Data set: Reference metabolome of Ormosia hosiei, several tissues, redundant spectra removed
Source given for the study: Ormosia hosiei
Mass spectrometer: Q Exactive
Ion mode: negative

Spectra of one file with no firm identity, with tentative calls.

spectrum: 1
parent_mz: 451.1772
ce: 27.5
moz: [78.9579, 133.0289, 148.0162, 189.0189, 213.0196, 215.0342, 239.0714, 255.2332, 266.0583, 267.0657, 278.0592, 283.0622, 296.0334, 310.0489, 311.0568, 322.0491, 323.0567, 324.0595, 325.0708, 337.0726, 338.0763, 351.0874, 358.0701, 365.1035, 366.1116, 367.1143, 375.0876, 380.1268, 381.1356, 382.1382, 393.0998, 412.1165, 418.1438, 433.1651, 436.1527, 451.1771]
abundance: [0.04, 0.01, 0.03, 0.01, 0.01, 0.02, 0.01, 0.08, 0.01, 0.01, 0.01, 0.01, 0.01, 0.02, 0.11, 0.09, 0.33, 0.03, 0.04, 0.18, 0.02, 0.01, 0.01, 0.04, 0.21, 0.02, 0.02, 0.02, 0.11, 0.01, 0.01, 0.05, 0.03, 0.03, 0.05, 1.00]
ion: [null, null, null, null, null, "C12H7O4-", null, null, null, "C16H11O4-", null, "C16H11O5-", null, null, "C17H11O6-", "C18H10O6-•", "C18H11O6-", null, "C18H13O6-", "C19H13O6-", null, null, null, "C21H17O6-", "C21H18O6-•", null, null, null, "C22H21O6-", null, null, null, null, "C26H25O6-", "C25H24O7-•", "precursor"]
Interpretation: Ion formula probably C26H27O7-.

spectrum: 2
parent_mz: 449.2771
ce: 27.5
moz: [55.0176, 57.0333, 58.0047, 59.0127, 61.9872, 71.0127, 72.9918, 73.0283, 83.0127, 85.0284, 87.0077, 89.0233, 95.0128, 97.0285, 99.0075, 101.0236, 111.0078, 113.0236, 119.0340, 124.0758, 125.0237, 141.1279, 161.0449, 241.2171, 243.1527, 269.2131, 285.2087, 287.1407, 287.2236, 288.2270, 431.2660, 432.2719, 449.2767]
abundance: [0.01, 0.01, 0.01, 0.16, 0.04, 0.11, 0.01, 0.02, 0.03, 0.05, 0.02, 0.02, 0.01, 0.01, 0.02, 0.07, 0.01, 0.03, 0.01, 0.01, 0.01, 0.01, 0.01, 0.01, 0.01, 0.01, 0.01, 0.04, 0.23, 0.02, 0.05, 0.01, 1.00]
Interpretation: Precursor loses H2O to 431.2660, C6H10O5 to 287.2236. Formula candidates: C23H37N4O5-, score 0.43.

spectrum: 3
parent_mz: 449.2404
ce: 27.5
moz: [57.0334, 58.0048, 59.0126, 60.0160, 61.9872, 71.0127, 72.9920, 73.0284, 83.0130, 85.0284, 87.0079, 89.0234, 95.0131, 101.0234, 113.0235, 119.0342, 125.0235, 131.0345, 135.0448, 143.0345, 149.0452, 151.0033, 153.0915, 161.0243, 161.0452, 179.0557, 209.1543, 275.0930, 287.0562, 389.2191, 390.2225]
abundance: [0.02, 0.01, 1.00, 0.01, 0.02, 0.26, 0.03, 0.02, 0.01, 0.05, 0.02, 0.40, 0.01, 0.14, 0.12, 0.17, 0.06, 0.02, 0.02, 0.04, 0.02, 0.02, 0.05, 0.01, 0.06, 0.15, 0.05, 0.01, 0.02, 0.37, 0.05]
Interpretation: Precursor loses C2H4O2 to 389.2191. Formula candidates: C22H33N4O6-, score 0.18.

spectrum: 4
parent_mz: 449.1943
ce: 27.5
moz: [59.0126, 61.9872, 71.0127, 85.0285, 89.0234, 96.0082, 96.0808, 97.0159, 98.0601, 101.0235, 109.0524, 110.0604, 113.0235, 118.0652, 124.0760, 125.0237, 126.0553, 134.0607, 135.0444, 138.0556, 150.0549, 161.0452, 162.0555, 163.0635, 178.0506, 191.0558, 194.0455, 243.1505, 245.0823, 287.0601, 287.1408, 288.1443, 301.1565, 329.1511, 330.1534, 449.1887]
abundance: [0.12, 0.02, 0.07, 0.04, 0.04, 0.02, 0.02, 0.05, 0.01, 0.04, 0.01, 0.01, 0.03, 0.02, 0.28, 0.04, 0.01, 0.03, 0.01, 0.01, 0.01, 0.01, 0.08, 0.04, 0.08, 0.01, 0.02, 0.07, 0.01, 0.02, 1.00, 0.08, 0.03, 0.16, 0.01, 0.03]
ion: [null, null, null, null, null, null, null, null, null, null, null, null, null, null, "C7H10NO-", "C6H5O3-", null, null, null, null, null, null, "C9H8NO2-", null, "C9H8NO3-", null, null, "C15H19N2O-", null, null, "C16H19N2O3-", null, null, "C18H21N2O4-", null, "precursor"]
Interpretation: Likely formula C22H30N2O8 ([M-H]-, ion C22H29N2O8-).

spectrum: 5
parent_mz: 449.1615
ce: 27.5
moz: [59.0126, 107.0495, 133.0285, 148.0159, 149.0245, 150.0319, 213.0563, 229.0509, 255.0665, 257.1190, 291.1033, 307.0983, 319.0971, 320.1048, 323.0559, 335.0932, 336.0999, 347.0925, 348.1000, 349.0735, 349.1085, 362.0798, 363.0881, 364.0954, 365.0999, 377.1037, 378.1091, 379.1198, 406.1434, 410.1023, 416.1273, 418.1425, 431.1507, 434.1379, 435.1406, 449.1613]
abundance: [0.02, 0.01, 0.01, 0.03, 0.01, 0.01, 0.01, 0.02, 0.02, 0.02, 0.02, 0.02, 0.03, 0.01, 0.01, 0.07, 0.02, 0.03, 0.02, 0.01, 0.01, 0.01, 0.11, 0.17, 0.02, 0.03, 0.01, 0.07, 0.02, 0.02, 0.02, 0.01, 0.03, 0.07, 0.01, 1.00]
ion: [null, "C7H7O-", null, null, "C8H5O3-", null, "C13H9O3-", "C13H9O4-", "C15H11O4-", "C16H17O3-", "C19H15O3-", "C19H15O4-", "C20H15O4-", null, "C18H11O6-", "C20H15O5-", "C20H16O5-•", "C21H15O5-", "C21H16O5-•", null, "C21H17O5-", null, "C21H15O6-", "C21H16O6-•", null, "C22H17O6-", null, "C22H19O6-", "C24H22O6-•", null, "C25H20O6-•", null, "C26H23O6-", "C25H22O7-•", null, "precursor"]
Interpretation: Ion formula probably C26H25O7-.

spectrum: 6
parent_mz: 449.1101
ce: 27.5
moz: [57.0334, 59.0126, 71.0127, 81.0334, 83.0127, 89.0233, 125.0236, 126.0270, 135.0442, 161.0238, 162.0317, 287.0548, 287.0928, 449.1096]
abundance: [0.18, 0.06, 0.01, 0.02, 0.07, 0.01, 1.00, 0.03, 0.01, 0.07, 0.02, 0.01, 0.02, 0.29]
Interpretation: Formula candidates: C22H17N4O7-, score 0.26.

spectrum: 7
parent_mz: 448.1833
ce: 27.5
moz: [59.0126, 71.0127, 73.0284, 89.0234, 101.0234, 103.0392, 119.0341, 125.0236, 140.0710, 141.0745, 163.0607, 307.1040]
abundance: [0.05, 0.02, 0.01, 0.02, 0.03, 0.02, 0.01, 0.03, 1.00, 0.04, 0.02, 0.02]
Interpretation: No annotation.

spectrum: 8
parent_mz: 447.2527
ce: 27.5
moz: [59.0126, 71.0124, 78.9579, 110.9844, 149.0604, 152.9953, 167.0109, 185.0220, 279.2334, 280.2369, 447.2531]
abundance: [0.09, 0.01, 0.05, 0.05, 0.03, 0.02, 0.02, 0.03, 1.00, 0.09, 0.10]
ion: [null, null, null, "CH4O4P-", null, null, null, null, "C18H31O2-", null, "precursor"]
Interpretation: [M-H]- of C22H41O7P; a weak lead is CCCCCC=CCC=CCCCCCCCC(=O)OCC(O)COP(=O)(O)OC or something close to it.
Possible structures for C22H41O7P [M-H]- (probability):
- CCCCCC=CCC=CCCCCCCCC(=O)OCC(O)COP(=O)(O)OC, p=0.41
- CCCCCC=CCC=CCCCCCCCC(=O)OC(CO)COP(=O)(O)OC (in silico), p=0.05
- other, p=0.54
